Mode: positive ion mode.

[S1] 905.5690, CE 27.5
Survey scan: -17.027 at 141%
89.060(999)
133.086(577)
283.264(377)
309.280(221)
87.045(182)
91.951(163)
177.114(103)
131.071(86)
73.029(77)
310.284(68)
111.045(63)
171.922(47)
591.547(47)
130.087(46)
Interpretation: Small ions: 89.060 C4H9O2+, 87.045 C4H7O2+, 73.029 C3H5O2+. Commonly read as 89.060 (polyethylene glycol unit), though other structures fit. Observed at 2.9 min.

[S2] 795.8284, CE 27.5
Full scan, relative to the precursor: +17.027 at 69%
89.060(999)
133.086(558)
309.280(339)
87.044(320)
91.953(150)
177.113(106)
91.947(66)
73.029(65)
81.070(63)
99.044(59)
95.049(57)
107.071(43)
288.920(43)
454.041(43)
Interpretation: Small ions: 89.060 C4H9O2+, 87.044 C4H7O2+, 81.070 C6H9+, 73.029 C3H5O2+. Commonly read as 89.060 (polyethylene glycol unit), though other structures fit. Observed at 2.9 min.

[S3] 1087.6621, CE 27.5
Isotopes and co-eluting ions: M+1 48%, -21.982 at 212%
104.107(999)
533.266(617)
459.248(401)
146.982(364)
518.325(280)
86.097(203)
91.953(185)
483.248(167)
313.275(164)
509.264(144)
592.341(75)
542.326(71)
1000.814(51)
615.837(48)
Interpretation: Small ions: 104.107 C5H14NO+, 86.097 C5H12N+. Commonly read as 104.107 (choline), 86.097 (leucine or isoleucine immonium), though other structures fit. Observed at 2.9 min.

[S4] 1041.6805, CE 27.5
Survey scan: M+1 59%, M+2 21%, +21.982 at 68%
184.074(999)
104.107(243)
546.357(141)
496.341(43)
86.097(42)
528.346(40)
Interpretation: Best ion formula, uncertain: C52H101N2O14P2+. What was isolated is the M+2 isotope of that ion. Observed at 2.9 min.

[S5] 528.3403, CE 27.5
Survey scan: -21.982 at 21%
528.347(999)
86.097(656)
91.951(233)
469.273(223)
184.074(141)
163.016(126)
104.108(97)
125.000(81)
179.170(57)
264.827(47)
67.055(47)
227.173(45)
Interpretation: Best ion formula, uncertain: C28H51NO6P+. A better scan would help confirm this. Observed at 2.9 min.
Annotated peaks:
- 528.347 = C28H51NO6P+ (precursor)
- 469.273 = C25H42O6P+ loss of C3H9N
- 184.074 = C5H15NO4P+
- 163.016 = C5H8O4P+
- 125.000 = C2H6O4P+
- 104.108 = C5H14NO+
- 86.097 = C5H12N+
- 67.055 = C5H7+

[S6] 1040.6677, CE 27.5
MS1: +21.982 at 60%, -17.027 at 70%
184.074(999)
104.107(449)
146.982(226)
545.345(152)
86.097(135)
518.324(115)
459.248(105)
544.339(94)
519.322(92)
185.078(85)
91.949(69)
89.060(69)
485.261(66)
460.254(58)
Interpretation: Best ion formula, uncertain: C52H101N2O14P2+. What was isolated is the M+1 isotope of that ion. Observed at 3.0 min.

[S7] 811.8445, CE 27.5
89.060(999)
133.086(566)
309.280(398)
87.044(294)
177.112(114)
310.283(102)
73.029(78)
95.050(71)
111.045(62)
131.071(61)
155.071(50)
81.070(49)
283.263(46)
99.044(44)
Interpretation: Small ions: 89.060 C4H9O2+, 87.044 C4H7O2+, 73.029 C3H5O2+. Commonly read as 89.060 (polyethylene glycol unit), though other structures fit. The spectrum may be mixed. Observed at 3.0 min.

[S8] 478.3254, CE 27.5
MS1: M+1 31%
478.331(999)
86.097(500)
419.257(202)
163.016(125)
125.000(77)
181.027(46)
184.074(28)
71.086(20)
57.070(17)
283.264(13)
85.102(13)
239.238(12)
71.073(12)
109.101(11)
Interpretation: Probably LPC 16:0, C24H50NO7P, as [M+H-H2O]+. Observed at 3.0 min.
Annotated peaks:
- 478.331 = C24H49NO6P+ (precursor)
- 419.257 = C21H40O6P+ loss of C3H9N
- 184.074 = C5H15NO4P+
- 181.027 = C5H10O5P+
- 163.016 = C5H8O4P+
- 125.000 = C2H6O4P+
- 86.097 = C5H12N+

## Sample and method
Organism or sample type: Mus musculus
Instrument: Thermo Q Exactive Orbitrap
Material: blood plasma
Treatment: dimethyl fumarate
Medium: control diet
Run details: sample source: Plasma; diet: ctrl
Project: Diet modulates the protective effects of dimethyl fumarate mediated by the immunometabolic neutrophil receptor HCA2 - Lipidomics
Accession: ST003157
